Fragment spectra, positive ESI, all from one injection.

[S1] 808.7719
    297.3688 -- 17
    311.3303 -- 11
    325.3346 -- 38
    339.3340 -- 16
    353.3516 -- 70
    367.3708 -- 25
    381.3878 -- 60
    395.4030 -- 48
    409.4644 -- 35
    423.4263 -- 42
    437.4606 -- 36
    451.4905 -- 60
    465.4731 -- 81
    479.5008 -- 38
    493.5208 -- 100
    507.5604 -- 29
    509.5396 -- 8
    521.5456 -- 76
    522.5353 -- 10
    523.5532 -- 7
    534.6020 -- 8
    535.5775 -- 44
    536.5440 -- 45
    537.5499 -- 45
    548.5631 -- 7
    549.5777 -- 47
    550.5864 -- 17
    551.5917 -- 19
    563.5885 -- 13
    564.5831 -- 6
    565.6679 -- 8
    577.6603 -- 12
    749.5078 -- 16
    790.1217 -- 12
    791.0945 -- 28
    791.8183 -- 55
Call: Tentative composition C51H102NO5+. Retention 4168 s.

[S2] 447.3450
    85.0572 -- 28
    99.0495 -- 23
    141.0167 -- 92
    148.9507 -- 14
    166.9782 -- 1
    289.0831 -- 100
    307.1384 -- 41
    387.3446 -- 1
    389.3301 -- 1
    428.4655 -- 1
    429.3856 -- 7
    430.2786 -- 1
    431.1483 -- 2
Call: Tentative composition C28H47O4+. A better scan would help confirm this. Much of the strong signal is not assigned to this ion. Retention 4154 s.

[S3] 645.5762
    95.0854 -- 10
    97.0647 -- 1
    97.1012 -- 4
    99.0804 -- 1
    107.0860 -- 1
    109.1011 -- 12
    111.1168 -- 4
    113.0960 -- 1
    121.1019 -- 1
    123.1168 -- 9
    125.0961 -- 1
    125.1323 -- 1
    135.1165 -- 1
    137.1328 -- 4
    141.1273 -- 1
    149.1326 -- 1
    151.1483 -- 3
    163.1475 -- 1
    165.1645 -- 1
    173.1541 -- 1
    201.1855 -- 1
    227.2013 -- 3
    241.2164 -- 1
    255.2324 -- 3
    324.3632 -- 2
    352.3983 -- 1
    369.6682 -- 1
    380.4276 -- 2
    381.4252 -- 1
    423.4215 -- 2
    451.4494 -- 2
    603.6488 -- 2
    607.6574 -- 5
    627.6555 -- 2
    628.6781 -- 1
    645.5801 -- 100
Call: Tentative composition C40H78NaO4+. This ion alone may not settle the call. Retention 4149 s.
Fragment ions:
- m/z 645.5801 C40H78NaO4+ precursor
- m/z 451.4494 C30H59O2+
- m/z 423.4215 C28H55O2+
- m/z 255.2324 C16H31O2+
- m/z 241.2164 C15H29O2+
- m/z 227.2013 C14H27O2+
- m/z 201.1855 C12H25O2+
- m/z 173.1541 C10H21O2+
- m/z 165.1645 C12H21+
- m/z 163.1475 C12H19+
- m/z 151.1483 C11H19+
- m/z 149.1326 C11H17+
- m/z 141.1273 C9H17O+
- m/z 137.1328 C10H17+
- m/z 135.1165 C10H15+
- m/z 125.1323 C9H17+
- m/z 125.0961 C8H13O+
- m/z 123.1168 C9H15+
- m/z 121.1019 C9H13+
- m/z 113.0960 C7H13O+
- m/z 111.1168 C8H15+
- m/z 109.1011 C8H13+
- m/z 107.0860 C8H11+
- m/z 99.0804 C6H11O+
- m/z 97.1012 C7H13+
- m/z 97.0647 C6H9O+
- m/z 95.0854 C7H11+

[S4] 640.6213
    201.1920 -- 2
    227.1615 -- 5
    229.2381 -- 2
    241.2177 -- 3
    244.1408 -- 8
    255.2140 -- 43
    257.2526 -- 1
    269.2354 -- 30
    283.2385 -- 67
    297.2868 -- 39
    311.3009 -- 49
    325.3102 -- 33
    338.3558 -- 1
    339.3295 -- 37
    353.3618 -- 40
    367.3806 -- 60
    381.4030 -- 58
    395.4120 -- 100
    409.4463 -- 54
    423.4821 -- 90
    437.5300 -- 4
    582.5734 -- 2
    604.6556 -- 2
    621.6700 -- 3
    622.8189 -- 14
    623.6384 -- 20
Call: Tentative composition C40H82NO4+. Retention 4140 s.

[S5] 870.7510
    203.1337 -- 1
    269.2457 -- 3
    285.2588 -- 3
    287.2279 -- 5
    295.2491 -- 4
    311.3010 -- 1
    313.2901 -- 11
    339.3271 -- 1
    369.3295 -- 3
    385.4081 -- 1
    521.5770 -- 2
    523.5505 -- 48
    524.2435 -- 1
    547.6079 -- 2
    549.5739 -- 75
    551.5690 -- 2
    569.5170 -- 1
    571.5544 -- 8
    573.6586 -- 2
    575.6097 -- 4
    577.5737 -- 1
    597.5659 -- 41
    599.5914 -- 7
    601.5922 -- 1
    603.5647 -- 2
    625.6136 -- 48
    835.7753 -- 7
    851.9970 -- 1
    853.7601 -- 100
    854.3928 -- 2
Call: Tentative composition C55H100NO6+. Retention 4172 s.

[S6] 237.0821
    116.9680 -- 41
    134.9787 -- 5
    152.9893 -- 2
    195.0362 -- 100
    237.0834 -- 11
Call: Reads as calcium adduct ion (CaC8H21O3S+). Retention 4170 s.

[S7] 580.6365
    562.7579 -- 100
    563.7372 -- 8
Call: Likely inorganic or metal-containing ion. Retention 4141 s.

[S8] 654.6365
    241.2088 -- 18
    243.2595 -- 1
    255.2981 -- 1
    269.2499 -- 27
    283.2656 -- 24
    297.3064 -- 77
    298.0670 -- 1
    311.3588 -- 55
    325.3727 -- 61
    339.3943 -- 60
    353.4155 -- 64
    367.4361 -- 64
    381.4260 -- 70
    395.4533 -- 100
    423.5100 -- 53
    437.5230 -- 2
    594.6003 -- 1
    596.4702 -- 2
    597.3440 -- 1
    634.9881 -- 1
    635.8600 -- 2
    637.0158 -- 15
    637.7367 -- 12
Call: Tentative composition C41H84NO4+. Much of the strong signal is not assigned to this ion. Retention 4170 s.

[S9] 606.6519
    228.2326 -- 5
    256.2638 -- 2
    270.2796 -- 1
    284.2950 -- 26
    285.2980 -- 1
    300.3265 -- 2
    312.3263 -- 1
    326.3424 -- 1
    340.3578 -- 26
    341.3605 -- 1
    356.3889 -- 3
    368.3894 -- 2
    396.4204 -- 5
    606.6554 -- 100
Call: Tentative composition C41H84NO+. Retention 4133 s.
Fragment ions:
- m/z 606.6554 C41H84NO+ precursor
- m/z 396.4204 C26H54NO+
- m/z 368.3894 C24H50NO+
- m/z 356.3889 C23H50NO+
- m/z 340.3578 C22H46NO+
- m/z 312.3263 C20H42NO+
- m/z 300.3265 C19H42NO+
- m/z 284.2950 C18H38NO+
- m/z 256.2638 C16H34NO+
- m/z 228.2326 C14H30NO+
Candidates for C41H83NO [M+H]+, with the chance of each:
- CCCCCCCCCCCCCCCCCCCCCC(=O)NCCCCCCCCCCCCCCCCCCC (in silico): 0.07
- CCCCCCCCCCCCCCCCCCCCCCCNC(=O)CCCCCCCCCCCCCCCCC (in silico): 0.05
- none of these: 0.88

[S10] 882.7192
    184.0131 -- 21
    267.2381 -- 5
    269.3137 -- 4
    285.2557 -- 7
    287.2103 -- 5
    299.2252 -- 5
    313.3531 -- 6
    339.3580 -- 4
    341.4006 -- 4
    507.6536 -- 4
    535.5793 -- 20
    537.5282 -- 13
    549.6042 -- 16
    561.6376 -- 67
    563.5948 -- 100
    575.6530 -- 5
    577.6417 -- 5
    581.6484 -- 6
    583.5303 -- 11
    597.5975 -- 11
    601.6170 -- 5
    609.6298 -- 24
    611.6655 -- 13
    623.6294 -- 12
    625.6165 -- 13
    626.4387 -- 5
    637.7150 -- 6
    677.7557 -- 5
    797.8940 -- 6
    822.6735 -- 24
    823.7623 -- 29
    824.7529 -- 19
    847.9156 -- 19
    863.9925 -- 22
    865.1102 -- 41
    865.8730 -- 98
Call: Tentative composition C52H99NO7P+. The selected precursor is its M+2 isotope peak. Retention 4163 s.

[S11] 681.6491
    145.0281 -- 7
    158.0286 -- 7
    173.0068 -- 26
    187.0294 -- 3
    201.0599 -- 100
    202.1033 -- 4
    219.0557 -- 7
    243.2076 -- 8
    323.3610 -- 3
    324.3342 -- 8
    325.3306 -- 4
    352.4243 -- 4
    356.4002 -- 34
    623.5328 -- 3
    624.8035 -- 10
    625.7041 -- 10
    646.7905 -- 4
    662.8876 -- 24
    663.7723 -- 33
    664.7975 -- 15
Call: Tentative composition C42H85N2O4+. This ion alone may not settle the call. Retention 4151 s.

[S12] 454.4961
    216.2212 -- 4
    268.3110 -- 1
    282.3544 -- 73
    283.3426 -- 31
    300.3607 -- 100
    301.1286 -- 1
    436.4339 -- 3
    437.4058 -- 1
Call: Ion formula C30H64NO+; adduct and structure open. A better scan would help confirm this. Much of the strong signal is not assigned to this ion. Retention 4133 s.

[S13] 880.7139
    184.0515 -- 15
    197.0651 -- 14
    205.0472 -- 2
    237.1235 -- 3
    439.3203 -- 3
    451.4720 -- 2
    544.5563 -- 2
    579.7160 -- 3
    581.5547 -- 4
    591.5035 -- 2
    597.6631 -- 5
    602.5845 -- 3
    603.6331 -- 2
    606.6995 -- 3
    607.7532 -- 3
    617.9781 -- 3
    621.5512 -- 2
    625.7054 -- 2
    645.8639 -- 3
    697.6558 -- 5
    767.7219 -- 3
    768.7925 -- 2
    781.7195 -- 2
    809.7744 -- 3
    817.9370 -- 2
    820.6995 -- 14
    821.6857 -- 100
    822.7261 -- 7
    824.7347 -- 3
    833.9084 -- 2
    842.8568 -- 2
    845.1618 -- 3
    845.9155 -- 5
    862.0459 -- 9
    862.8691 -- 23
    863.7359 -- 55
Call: Tentative composition C52H99NO7P+. A better scan would help confirm this. Retention 4158 s.

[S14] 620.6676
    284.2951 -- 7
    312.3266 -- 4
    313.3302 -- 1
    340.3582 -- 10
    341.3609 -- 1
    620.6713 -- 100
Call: Tentative composition C42H86NO+. Retention 4164 s.
Fragment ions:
- m/z 620.6713 C42H86NO+ precursor
- m/z 340.3582 C22H46NO+
- m/z 312.3266 C20H42NO+
- m/z 284.2951 C18H38NO+
Candidates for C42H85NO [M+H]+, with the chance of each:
- N-icosyldocosanamide, CCCCCCCCCCCCCCCCCCCCCC(=O)NCCCCCCCCCCCCCCCCCCCC: 0.30
- N-docosylicosanamide, CCCCCCCCCCCCCCCCCCCCCCNC(=O)CCCCCCCCCCCCCCCCCCC: 0.12
- N-tetracosyloctadecanamide, CCCCCCCCCCCCCCCCCCCCCCCCNC(=O)CCCCCCCCCCCCCCCCC: 0.06
- none of these: 0.52

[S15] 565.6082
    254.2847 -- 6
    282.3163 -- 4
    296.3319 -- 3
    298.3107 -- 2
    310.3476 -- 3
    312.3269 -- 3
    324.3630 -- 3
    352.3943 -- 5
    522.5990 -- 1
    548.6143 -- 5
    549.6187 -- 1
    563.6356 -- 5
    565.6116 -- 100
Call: Ion formula C38H78NO+; adduct and structure open. The selected precursor is its M+1 isotope peak. Retention 4144 s.

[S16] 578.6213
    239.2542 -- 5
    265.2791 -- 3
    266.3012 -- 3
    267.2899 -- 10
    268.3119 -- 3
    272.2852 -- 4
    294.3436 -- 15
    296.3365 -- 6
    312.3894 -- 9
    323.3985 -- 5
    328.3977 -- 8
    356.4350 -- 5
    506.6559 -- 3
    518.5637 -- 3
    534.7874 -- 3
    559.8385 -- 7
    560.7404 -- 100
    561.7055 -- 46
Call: Ion formula C39H80NO+; adduct and structure open. A better scan would help confirm this. Retention 4138 s.

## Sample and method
Organism or sample type: Homo sapiens
Mass spectrometer: LTQ Orbitrap Velos
Preparation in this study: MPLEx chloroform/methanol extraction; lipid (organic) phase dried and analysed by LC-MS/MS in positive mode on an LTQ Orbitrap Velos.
Sample metadata: time: 18 hours; treatment: MERS-CoV expressing RFP infection; method: lipidomics, positive mode; material: Calu-3 2B4 cells
Project: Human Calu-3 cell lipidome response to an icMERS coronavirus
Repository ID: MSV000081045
